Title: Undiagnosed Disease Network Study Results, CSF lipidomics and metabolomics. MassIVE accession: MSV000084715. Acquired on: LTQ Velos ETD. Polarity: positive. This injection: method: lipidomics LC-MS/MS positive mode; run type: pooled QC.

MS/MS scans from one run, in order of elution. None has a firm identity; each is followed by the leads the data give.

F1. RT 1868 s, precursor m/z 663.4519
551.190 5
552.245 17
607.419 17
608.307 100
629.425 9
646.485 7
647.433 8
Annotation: The ion is C42H64O4P+. This scan alone may not settle the call. Some main peaks are unassigned, so the spectrum may be mixed.

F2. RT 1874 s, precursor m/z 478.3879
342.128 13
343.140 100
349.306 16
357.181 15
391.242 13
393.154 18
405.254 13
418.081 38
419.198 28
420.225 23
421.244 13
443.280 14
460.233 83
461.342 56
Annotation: Tentative composition C29H52NO4+. Some main peaks are unassigned, so the spectrum may be mixed.

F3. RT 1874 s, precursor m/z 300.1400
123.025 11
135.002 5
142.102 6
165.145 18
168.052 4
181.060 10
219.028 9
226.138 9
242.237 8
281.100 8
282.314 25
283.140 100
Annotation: Tentative formulas, best first: C18H22NOS+ (score 0.08, explains 26%).

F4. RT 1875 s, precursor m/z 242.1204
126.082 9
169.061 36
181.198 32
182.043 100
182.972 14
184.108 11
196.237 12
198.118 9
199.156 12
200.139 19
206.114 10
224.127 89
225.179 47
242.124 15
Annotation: Tentative composition C12H20NO2S+. This scan alone may not settle the call. Some main peaks are unassigned, so the spectrum may be mixed.

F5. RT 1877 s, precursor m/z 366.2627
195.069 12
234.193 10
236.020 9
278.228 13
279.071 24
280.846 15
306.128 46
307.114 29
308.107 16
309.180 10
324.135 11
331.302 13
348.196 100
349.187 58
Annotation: Tentative composition C21H36NO4+. This scan alone may not settle the call. Some main peaks are unassigned, so the spectrum may be mixed.

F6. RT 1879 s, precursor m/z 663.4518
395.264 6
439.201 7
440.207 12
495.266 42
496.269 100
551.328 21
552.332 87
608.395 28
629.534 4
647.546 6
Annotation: The ion is C42H64O4P+.

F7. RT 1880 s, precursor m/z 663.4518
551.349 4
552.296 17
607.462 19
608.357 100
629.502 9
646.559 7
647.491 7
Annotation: The ion is C42H64O4P+. This scan alone may not settle the call. Some main peaks are unassigned, so the spectrum may be mixed.

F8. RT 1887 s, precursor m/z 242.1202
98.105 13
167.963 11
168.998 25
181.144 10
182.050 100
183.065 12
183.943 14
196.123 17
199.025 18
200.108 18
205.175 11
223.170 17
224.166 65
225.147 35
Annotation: Tentative composition C12H20NO2S+. This scan alone may not settle the call. Some main peaks are unassigned, so the spectrum may be mixed.

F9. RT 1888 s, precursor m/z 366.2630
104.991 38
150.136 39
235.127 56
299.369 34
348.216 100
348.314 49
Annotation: Tentative composition C21H36NO4+. This scan alone may not settle the call.

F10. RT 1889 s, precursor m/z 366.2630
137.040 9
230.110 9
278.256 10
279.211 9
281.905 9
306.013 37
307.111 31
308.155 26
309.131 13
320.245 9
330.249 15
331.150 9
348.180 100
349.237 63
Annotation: Tentative composition C21H36NO4+. Some main peaks are unassigned, so the spectrum may be mixed.

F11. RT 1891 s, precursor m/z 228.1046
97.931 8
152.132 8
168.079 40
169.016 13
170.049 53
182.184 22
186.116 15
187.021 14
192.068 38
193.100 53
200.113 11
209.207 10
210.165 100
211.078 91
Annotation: Mass differences fit NH3 to 211.078.

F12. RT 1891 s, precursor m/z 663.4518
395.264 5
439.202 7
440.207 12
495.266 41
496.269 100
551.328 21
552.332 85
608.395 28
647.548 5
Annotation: The ion is C42H64O4P+.

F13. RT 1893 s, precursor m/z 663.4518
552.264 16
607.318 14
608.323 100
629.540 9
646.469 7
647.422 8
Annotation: The ion is C42H64O4P+. This scan alone may not settle the call. Some main peaks are unassigned, so the spectrum may be mixed.

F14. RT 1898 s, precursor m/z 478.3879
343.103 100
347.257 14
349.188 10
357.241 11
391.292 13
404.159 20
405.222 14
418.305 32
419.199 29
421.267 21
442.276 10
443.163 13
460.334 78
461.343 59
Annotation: Tentative composition C29H52NO4+. Some main peaks are unassigned, so the spectrum may be mixed.

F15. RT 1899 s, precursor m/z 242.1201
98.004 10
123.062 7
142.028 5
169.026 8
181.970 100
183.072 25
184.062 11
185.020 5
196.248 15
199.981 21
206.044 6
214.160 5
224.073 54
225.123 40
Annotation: Tentative composition C12H20NO2S+. This scan alone may not settle the call. Some main peaks are unassigned, so the spectrum may be mixed.

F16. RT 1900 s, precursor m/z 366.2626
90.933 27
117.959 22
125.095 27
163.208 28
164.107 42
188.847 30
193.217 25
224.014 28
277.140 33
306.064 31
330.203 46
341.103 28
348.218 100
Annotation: Tentative composition C21H36NO4+.

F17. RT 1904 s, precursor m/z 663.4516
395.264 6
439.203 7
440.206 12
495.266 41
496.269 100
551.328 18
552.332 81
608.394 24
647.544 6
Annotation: The ion is C42H64O4P+.

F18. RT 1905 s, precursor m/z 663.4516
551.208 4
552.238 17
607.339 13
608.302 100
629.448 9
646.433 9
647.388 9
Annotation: The ion is C42H64O4P+. This scan alone may not settle the call. Some main peaks are unassigned, so the spectrum may be mixed.

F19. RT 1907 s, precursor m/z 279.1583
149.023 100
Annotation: Likely formula C16H22O4 ([M+H]+, ion C16H23O4+).
Peaks:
149.023 = C8H5O3+
Possible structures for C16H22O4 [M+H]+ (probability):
Dibutyl phthalate, CCCCOC(=O)c1ccccc1C(=O)OCCCC 0.27
Octyl hydrogen phthalate, CCCCCCCCOC(=O)c1ccccc1C(=O)O 0.07
Diisobutyl phthalate, CC(C)COC(=O)c1ccccc1C(=O)OCC(C)C 0.06
other 0.60

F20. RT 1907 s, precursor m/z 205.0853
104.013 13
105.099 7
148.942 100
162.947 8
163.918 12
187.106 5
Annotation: Tentative composition C12H13O3+. This scan alone may not settle the call. Some main peaks are unassigned, so the spectrum may be mixed.

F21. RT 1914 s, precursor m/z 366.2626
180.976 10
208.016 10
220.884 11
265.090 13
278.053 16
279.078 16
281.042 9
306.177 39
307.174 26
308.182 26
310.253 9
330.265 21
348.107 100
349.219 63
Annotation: Tentative composition C21H36NO4+. Some main peaks are unassigned, so the spectrum may be mixed.

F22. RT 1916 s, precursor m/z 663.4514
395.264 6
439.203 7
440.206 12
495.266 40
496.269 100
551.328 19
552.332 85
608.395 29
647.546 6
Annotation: The ion is C42H64O4P+.

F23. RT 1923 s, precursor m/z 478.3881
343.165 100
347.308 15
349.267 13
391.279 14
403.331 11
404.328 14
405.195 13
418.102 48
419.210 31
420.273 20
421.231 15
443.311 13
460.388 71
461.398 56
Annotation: Tentative composition C29H52NO4+. This scan alone may not settle the call. Some main peaks are unassigned, so the spectrum may be mixed.

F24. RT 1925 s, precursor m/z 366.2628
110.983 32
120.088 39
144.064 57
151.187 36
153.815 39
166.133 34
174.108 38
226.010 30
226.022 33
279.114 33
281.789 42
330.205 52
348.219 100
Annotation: Tentative composition C21H36NO4+. This scan alone may not settle the call.

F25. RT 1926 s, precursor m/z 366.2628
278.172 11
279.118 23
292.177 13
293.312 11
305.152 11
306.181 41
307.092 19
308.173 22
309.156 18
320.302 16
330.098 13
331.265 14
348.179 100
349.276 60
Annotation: Tentative composition C21H36NO4+. Some main peaks are unassigned, so the spectrum may be mixed.

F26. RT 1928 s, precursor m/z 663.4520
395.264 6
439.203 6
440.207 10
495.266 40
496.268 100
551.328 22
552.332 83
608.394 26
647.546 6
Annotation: The ion is C42H64O4P+.

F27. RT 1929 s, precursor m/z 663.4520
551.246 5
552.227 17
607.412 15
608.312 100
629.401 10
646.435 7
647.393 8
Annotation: The ion is C42H64O4P+. This scan alone may not settle the call. Some main peaks are unassigned, so the spectrum may be mixed.

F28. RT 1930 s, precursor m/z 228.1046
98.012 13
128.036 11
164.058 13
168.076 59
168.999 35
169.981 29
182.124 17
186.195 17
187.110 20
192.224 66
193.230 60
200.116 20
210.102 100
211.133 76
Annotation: Unknown.

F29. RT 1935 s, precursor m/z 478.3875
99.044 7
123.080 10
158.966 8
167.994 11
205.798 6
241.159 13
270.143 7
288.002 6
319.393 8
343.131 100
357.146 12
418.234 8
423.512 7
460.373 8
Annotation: Tentative composition C29H52NO4+. This scan alone may not settle the call.
